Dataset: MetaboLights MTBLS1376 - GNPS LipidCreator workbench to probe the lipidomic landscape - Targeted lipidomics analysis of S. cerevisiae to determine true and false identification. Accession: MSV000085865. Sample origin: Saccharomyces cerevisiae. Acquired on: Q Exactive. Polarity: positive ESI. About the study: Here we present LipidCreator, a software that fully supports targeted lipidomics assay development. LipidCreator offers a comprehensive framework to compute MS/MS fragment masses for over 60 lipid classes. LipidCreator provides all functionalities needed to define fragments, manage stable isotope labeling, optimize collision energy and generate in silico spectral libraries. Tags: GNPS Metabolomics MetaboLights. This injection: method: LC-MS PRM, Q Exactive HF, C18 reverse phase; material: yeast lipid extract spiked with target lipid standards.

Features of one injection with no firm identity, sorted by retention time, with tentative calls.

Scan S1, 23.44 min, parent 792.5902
[134.1391,4] [364.4112,4] [493.4249,31](C31H57O4+) [515.6726,4] [519.4393,7] [521.4560,100](C33H61O4+) [545.3234,4] [547.4731,33](C35H63O4+) [549.4884,7](C35H65O4+) [575.4998,16] [712.6302,15]
Which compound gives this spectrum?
Tentatively the lipid PC 38:4 (C46H84NO8P, [M+H-H2O]+). A better scan would help confirm this.

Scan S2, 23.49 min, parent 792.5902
[85.8923,5] [242.8045,6] [271.7094,5] [310.9413,6] [314.9362,5] [395.3307,11](C28H43O+) [396.3355,9] [493.4247,31](C31H57O4+) [519.4412,6](C33H59O4+) [521.4560,100](C33H61O4+) [543.9374,6] [547.4707,43] [575.5043,12](C37H67O4+) [712.7131,19]
Identity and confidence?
Tentatively the lipid PC 38:4 (C46H84NO8P, [M+H-H2O]+). A better scan would help confirm this.

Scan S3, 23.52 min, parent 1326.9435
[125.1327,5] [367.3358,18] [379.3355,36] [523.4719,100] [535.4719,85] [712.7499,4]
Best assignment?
Tentative composition C70H138NO17P2+. Much of the strong signal is not assigned to this ion.

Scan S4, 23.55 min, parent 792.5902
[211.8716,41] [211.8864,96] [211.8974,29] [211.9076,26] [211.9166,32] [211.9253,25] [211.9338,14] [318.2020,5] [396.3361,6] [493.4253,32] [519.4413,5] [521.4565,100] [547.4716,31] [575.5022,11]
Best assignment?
Tentative composition C46H83NO7P+. A better scan would help confirm this. Much of the strong signal is not assigned to this ion.

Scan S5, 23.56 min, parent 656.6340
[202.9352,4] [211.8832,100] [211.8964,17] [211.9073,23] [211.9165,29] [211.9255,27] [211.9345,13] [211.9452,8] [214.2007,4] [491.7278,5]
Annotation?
Likely inorganic or metal-containing ion.

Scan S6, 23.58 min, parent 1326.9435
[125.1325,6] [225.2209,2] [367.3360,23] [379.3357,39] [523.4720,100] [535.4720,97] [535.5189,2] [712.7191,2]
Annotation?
Tentative composition C70H138NO17P2+. Much of the strong signal is not assigned to this ion.

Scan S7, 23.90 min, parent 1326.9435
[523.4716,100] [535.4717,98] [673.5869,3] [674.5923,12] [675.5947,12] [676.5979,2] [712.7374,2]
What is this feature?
Tentative composition C70H138NO17P2+. Much of the strong signal is not assigned to this ion.

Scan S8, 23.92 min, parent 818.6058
[62.9201,3] [184.0732,13] [211.9184,75] [248.0862,3] [494.7254,3] [524.8050,13] [547.4716,100](C35H63O4+) [558.9413,3] [619.7158,3] [676.2756,3] [695.0438,3]
Best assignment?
Tentatively the lipid PC O-40:7 (C48H84NO7P, [M+H]+).

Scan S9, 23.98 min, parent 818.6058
[64.8955,2] [70.0121,3] [135.9078,3] [163.9118,3] [184.0736,18] [199.9181,3] [217.9673,3] [245.9068,3] [482.3736,3] [506.7964,4] [524.8056,14] [547.4719,100](C35H63O4+) [712.6429,5] [791.3502,3]
What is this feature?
Probably PC O-40:7, C48H84NO7P, as [M+H]+. A better scan would help confirm this.

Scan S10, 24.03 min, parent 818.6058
[64.9232,4] [76.9868,3] [90.8770,3] [97.0761,3] [118.8500,3] [126.9665,2] [174.0922,3] [184.0732,20] [331.7833,3] [524.8061,11] [528.2367,3] [547.4720,100](C35H63O4+) [656.2745,3] [712.7051,6]
What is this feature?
Probably PC O-40:7, C48H84NO7P, as [M+H]+. A better scan would help confirm this.

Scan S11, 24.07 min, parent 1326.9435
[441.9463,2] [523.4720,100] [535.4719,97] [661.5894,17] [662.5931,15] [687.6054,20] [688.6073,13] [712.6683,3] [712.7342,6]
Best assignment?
Tentative composition C70H138NO17P2+. Much of the strong signal is not assigned to this ion.

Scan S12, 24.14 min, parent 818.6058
[64.9877,4] [75.1084,3] [105.0157,3] [126.9004,4] [152.1125,3] [170.8314,4] [184.0733,14] [201.9359,3] [208.0681,3] [376.1293,4] [524.8057,6] [547.4716,100](C35H63O4+) [557.5613,3] [712.5433,7](C44H75NO4P+)
Identity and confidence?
Probably PC O-40:7, C48H84NO7P, as [M+H]+. A better scan would help confirm this.

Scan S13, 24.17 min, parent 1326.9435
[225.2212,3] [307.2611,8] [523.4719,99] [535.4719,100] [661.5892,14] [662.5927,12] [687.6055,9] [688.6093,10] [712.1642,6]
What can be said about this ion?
Tentative composition C70H138NO17P2+. Much of the strong signal is not assigned to this ion.

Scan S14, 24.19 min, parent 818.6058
[139.9034,3] [184.0736,18] [193.8257,3] [209.8293,3] [237.2204,4] [296.0712,3] [296.9262,3] [351.8040,3] [399.7641,3] [483.0895,3] [524.8067,11] [547.4713,100](C35H63O4+) [712.6859,15] [735.7291,3]
Identity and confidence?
Probably PC O-40:7, C48H84NO7P, as [M+H]+. A better scan would help confirm this.

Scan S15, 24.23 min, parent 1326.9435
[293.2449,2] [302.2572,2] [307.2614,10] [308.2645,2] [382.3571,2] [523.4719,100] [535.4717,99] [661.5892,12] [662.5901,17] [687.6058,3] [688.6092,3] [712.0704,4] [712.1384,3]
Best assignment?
Tentative composition C70H138NO17P2+. Much of the strong signal is not assigned to this ion.

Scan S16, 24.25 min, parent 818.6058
[184.0733,17] [212.9687,4] [524.8055,5] [547.4715,100](C35H63O4+) [712.7497,16] [729.4778,4]
Which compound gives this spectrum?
Probably PC O-40:7, C48H84NO7P, as [M+H]+. A better scan would help confirm this.

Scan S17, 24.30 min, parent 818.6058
[67.9782,4] [105.0080,4] [184.0732,20] [238.0573,4] [316.1550,4](C18H22NO4+) [318.2854,4] [524.8085,4] [547.4715,100](C35H63O4+) [684.8973,4] [712.5814,14](C45H79NO3P+) [808.8459,4] [815.6654,4]
Annotation?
Probably PC O-40:7, C48H84NO7P, as [M+H]+. A better scan would help confirm this.

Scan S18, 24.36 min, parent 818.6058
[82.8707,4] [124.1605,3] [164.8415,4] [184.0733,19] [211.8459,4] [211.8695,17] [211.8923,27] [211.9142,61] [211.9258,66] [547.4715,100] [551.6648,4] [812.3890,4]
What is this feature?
Ion C48H85NO7P+, likely [M+H]+ of C48H84NO7P; structure open. Much of the strong signal is not assigned to this ion.

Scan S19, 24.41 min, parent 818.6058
[64.8836,6] [76.9617,5] [77.0046,6] [87.0649,5] [147.9931,6] [178.1991,5] [184.0733,20] [190.8217,5] [547.4715,100](C35H63O4+) [712.6382,11](C47H84O4+•) [718.0057,6]
Which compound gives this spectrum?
Probably PC O-40:7, C48H84NO7P, as [M+H]+.

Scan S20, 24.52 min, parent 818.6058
[76.9533,6] [83.9705,6] [162.1337,6] [173.0592,6](C11H9O2+) [184.0734,35] [231.7453,6] [395.4665,7] [418.1003,6] [445.4673,6] [507.4969,7] [547.4716,100](C35H63O4+) [562.7642,7] [712.8417,25] [748.6812,7]
What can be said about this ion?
Tentatively the lipid PC O-40:7 (C48H84NO7P, [M+H]+). A better scan would help confirm this.

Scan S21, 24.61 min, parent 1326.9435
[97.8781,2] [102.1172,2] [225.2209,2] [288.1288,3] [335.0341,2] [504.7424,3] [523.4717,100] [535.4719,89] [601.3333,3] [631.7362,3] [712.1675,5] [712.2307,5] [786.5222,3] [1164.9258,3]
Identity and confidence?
Tentative composition C70H138NO17P2+. Much of the strong signal is not assigned to this ion.

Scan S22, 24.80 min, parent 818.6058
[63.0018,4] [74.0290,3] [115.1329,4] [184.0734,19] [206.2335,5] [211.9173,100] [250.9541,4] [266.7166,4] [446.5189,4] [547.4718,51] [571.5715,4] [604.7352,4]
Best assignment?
Tentative composition C48H85NO7P+. Much of the strong signal is not assigned to this ion.

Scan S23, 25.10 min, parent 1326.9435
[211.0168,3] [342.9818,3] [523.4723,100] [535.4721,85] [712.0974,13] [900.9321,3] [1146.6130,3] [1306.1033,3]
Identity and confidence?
Tentative composition C70H138NO17P2+. Much of the strong signal is not assigned to this ion.

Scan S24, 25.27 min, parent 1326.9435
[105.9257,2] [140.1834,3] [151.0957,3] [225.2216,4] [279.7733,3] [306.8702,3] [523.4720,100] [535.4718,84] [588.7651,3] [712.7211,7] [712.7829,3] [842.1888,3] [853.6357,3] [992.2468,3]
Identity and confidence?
Tentative composition C70H138NO17P2+. Much of the strong signal is not assigned to this ion.

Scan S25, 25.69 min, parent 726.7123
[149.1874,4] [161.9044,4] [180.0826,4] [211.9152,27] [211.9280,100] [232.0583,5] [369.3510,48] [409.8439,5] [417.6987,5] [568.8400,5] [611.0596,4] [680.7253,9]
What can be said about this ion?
Composition C49H92NO2+; not identified further. Much of the strong signal is not assigned to this ion.

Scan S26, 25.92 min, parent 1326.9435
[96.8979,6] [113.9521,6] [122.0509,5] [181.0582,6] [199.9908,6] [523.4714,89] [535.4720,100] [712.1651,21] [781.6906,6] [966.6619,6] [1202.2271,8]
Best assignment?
Tentative composition C70H138NO17P2+. Much of the strong signal is not assigned to this ion.

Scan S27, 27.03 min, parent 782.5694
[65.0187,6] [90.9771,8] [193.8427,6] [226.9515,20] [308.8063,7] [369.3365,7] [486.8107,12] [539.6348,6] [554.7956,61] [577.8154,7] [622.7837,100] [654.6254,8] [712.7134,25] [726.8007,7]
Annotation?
Tentative composition C44H81NO8P+. Much of the strong signal is not assigned to this ion.

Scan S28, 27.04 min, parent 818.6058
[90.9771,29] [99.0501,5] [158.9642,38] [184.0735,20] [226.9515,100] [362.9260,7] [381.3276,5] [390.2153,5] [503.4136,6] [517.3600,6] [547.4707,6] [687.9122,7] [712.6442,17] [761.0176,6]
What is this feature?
Tentative composition C48H85NO7P+. Much of the strong signal is not assigned to this ion.

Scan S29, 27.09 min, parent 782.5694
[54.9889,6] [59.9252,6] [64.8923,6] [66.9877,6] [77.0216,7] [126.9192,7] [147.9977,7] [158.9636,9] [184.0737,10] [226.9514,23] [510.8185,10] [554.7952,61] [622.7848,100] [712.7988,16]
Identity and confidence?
Tentative composition C44H81NO8P+. Much of the strong signal is not assigned to this ion.
